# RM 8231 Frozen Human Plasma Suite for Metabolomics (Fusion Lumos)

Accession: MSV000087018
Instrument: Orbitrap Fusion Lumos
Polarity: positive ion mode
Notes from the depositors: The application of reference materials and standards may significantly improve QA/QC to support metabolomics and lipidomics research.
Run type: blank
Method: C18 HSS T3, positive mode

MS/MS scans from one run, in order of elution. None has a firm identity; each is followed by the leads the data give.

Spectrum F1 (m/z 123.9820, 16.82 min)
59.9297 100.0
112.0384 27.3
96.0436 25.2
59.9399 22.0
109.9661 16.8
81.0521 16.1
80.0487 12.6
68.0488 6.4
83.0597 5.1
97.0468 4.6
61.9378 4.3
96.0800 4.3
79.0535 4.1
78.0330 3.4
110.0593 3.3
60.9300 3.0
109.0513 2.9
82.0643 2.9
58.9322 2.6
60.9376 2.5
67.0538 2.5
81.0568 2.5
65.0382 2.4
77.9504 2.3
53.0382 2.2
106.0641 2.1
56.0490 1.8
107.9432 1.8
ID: Unknown.

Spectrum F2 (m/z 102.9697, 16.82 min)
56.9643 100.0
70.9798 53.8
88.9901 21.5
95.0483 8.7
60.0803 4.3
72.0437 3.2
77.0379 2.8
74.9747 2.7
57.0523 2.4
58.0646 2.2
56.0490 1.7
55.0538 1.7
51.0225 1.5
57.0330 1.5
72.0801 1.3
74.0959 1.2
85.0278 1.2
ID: Likely calcium adduct ion: CaCH3O3+.

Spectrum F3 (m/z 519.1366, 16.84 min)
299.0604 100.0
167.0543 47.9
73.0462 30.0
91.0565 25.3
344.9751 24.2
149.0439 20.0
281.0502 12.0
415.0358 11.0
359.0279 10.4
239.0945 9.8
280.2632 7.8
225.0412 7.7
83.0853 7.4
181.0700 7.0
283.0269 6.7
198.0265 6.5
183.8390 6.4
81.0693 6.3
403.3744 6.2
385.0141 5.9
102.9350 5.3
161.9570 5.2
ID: Low-mass fragments fit 83.0853 C6H11+, 81.0693 C6H9+.

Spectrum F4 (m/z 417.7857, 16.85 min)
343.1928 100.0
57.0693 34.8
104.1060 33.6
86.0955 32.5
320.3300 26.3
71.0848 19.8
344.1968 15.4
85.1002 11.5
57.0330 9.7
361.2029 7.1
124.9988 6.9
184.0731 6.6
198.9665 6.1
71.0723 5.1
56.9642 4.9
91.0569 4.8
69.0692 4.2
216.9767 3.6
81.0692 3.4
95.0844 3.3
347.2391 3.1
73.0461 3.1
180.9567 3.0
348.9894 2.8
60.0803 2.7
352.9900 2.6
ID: Low-mass fragments fit 104.1060 C5H14NO+, 86.0955 C5H12N+, 85.1002 C6H13+, 71.0848 C5H11+, 57.0693 C4H9+, 57.0330 C3H5O+. Commonly read as 104.1060 (choline), though other structures fit.

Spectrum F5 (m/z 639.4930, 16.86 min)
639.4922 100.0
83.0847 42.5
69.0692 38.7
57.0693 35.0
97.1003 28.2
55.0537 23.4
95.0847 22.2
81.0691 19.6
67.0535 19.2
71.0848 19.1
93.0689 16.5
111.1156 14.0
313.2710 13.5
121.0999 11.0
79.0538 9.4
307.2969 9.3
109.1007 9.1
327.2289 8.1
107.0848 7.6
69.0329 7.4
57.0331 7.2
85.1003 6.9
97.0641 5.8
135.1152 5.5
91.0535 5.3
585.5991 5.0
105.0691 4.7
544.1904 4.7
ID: Ion formula probably C39H68NaO5+.
Assigned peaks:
  55.0537: C4H7+
  57.0331: C3H5O+
  57.0693: C4H9+
  67.0535: C5H7+
  69.0329: C4H5O+
  69.0692: C5H9+
  71.0848: C5H11+
  79.0538: C6H7+
  81.0691: C6H9+
  83.0847: C6H11+
  85.1003: C6H13+
  91.0535: C7H7+
  93.0689: C7H9+
  95.0847: C7H11+
  97.0641: C6H9O+
  97.1003: C7H13+
  105.0691: C8H9+
  107.0848: C8H11+
  109.1007: C8H13+
  111.1156: C8H15+
  121.0999: C9H13+
  135.1152: C10H15+
  307.2969: C21H39O+
  313.2710: C19H37O3+
  327.2289: C22H31O2+
  639.4922: C39H68NaO5+ precursor

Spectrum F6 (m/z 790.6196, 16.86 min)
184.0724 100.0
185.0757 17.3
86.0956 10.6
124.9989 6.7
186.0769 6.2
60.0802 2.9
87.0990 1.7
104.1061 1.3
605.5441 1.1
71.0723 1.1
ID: Likely the lipid PC 36:1 (C44H86NO8P, [M+H]+). The selected precursor is its M+2 isotope peak.

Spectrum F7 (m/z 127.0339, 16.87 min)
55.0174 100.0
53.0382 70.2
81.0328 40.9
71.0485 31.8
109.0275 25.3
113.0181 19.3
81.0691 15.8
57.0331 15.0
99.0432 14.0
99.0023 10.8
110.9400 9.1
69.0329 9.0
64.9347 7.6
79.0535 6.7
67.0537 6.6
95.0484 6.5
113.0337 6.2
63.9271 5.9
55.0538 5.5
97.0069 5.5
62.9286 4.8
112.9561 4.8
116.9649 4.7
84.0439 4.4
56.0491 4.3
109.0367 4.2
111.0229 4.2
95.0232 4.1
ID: Mass differences fit C2H4 to 99.0023. Low-mass fragments fit 67.0537 C5H7+, 53.0382 C4H5+.

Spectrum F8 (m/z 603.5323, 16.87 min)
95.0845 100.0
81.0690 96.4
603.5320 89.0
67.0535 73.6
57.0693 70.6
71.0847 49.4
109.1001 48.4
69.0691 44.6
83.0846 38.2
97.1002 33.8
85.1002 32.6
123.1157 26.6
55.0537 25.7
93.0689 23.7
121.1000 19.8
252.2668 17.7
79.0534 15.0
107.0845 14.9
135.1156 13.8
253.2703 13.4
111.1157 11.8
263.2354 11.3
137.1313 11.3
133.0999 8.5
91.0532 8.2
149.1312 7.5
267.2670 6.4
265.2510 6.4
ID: C39H71O4+; most likely C39H72O5 as [M+H-H2O]+. No structure assigned. Class: Glycerolipids.
Assigned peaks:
  55.0537: C4H7+
  57.0693: C4H9+
  67.0535: C5H7+
  69.0691: C5H9+
  71.0847: C5H11+
  79.0534: C6H7+
  81.0690: C6H9+
  83.0846: C6H11+
  85.1002: C6H13+
  91.0532: C7H7+
  93.0689: C7H9+
  95.0845: C7H11+
  97.1002: C7H13+
  107.0845: C8H11+
  109.1001: C8H13+
  111.1157: C8H15+
  121.1000: C9H13+
  123.1157: C9H15+
  133.0999: C10H13+
  135.1156: C10H15+
  137.1313: C10H17+
  149.1312: C11H17+
  263.2354: C18H31O+
  265.2510: C18H33O+
  267.2670: C18H35O+
  603.5320: C39H71O4+ precursor

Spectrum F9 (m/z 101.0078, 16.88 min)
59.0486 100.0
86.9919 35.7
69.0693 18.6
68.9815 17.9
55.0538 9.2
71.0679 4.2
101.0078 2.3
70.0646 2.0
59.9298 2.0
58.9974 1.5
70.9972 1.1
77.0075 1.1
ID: Likely magnesium adduct ion: MgC2H5O3+. A better scan would help confirm this.

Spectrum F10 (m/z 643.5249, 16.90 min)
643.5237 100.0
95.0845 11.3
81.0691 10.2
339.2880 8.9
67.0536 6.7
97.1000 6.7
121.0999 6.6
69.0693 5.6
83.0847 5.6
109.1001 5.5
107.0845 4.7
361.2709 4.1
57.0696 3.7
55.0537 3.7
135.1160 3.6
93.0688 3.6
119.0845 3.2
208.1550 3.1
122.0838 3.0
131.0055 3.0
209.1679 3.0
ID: C39H72NaO5+; most likely C39H72O5 as [M+Na]+. No structure assigned.
Assigned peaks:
  55.0537: C4H7+
  57.0696: C4H9+
  67.0536: C5H7+
  69.0693: C5H9+
  81.0691: C6H9+
  83.0847: C6H11+
  93.0688: C7H9+
  95.0845: C7H11+
  97.1000: C7H13+
  107.0845: C8H11+
  109.1001: C8H13+
  119.0845: C9H11+
  121.0999: C9H13+
  135.1160: C10H15+
  339.2880: C21H39O3+
  361.2709: C23H37O3+
  643.5237: C39H72NaO5+ precursor

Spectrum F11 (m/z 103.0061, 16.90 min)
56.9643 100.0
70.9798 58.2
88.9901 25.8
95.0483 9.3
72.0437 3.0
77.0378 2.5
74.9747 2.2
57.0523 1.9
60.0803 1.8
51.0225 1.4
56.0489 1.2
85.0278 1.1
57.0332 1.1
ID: Likely calcium adduct ion: CaC2H7O2+.

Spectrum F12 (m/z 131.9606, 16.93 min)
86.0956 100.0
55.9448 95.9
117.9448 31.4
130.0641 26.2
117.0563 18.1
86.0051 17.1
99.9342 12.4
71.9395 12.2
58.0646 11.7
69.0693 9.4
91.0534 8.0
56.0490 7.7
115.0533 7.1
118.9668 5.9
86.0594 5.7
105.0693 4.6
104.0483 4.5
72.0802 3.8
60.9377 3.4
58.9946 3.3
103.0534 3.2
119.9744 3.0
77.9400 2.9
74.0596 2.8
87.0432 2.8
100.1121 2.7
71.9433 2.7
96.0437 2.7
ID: Likely inorganic or metal-containing ion. A better scan would help confirm this.

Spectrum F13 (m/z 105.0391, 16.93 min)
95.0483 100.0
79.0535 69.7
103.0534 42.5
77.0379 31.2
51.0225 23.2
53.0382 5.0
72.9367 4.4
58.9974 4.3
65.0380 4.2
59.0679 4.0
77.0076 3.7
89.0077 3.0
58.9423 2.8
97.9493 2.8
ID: Unknown.

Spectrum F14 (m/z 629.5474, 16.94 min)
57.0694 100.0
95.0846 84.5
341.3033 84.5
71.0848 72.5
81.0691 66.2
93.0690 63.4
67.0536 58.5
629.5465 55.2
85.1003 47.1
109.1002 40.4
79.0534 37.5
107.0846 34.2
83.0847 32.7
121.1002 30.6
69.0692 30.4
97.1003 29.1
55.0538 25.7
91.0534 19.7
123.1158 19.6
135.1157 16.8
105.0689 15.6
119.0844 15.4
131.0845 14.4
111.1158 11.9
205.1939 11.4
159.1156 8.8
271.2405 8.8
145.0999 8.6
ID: Ion formula probably C41H73O4+.
Assigned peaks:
  55.0538: C4H7+
  57.0694: C4H9+
  67.0536: C5H7+
  69.0692: C5H9+
  71.0848: C5H11+
  79.0534: C6H7+
  81.0691: C6H9+
  83.0847: C6H11+
  85.1003: C6H13+
  91.0534: C7H7+
  93.0690: C7H9+
  95.0846: C7H11+
  97.1003: C7H13+
  105.0689: C8H9+
  107.0846: C8H11+
  109.1002: C8H13+
  111.1158: C8H15+
  119.0844: C9H11+
  121.1002: C9H13+
  123.1158: C9H15+
  131.0845: C10H11+
  135.1157: C10H15+
  145.0999: C11H13+
  159.1156: C12H15+
  205.1939: C15H25+
  271.2405: C20H31+
  341.3033: C21H41O3+
  629.5465: C41H73O4+ precursor

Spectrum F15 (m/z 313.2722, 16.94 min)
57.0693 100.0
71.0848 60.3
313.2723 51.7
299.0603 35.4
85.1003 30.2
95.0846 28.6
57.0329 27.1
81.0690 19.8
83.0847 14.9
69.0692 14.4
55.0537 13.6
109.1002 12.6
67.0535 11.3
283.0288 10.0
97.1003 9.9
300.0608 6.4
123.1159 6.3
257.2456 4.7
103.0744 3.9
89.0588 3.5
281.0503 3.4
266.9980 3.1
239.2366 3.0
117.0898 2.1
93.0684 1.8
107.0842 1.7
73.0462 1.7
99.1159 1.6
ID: A weak lead: MG 16:0, C19H38O4, [M+H-H2O]+.
Assigned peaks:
  55.0537: C4H7+
  57.0329: C3H5O+
  57.0693: C4H9+
  67.0535: C5H7+
  69.0692: C5H9+
  71.0848: C5H11+
  81.0690: C6H9+
  83.0847: C6H11+
  85.1003: C6H13+
  95.0846: C7H11+
  97.1003: C7H13+
  109.1002: C8H13+
  123.1159: C9H15+ loss of C10H22O3
  257.2456: C16H33O2+ loss of C3H4O
  313.2723: C19H37O3+ precursor

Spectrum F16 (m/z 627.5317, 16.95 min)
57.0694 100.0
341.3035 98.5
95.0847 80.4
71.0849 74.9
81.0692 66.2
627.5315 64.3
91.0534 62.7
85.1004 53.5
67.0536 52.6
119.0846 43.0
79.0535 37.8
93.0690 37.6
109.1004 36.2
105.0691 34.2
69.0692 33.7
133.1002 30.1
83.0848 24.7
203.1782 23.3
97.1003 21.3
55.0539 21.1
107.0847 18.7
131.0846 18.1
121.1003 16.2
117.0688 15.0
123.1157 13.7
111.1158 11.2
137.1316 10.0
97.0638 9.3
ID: Ion formula probably C41H71O4+.
Assigned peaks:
  55.0539: C4H7+
  57.0694: C4H9+
  67.0536: C5H7+
  69.0692: C5H9+
  71.0849: C5H11+
  79.0535: C6H7+
  81.0692: C6H9+
  83.0848: C6H11+
  85.1004: C6H13+
  91.0534: C7H7+
  93.0690: C7H9+
  95.0847: C7H11+
  97.0638: C6H9O+
  97.1003: C7H13+
  105.0691: C8H9+
  107.0847: C8H11+
  109.1004: C8H13+
  111.1158: C8H15+
  117.0688: C9H9+
  119.0846: C9H11+
  121.1003: C9H13+
  123.1157: C9H15+
  131.0846: C10H11+
  133.1002: C10H13+
  137.1316: C10H17+
  203.1782: C15H23+
  341.3035: C21H41O3+
  627.5315: C41H71O4+ precursor

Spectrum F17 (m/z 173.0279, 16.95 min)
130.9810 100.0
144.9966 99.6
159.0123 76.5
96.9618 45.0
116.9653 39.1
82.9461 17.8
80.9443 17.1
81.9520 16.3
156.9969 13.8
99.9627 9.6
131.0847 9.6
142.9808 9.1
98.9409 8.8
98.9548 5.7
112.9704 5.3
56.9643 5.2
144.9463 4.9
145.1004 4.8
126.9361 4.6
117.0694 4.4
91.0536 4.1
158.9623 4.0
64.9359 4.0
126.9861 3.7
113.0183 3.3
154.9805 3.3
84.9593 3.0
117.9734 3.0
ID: Likely inorganic or metal-containing ion. A better scan would help confirm this.

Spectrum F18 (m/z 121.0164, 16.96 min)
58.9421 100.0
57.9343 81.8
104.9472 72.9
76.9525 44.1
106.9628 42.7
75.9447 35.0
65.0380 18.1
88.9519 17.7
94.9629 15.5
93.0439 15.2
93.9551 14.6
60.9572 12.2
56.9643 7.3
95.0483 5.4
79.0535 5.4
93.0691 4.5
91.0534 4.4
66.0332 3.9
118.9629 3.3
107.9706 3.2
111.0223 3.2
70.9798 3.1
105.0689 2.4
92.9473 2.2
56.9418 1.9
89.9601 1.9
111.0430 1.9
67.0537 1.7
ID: Likely inorganic or metal-containing ion.

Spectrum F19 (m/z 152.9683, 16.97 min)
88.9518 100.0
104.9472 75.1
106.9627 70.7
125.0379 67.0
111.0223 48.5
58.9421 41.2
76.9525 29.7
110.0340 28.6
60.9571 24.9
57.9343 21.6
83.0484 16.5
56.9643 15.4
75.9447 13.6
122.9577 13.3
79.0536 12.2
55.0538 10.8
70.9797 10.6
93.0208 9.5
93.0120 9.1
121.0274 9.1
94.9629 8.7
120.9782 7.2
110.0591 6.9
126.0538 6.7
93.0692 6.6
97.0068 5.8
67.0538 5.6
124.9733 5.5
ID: Mass differences fit CH2O to 122.9577, CH2O2 to 106.9627, CH2O2 + H2O to 88.9518.
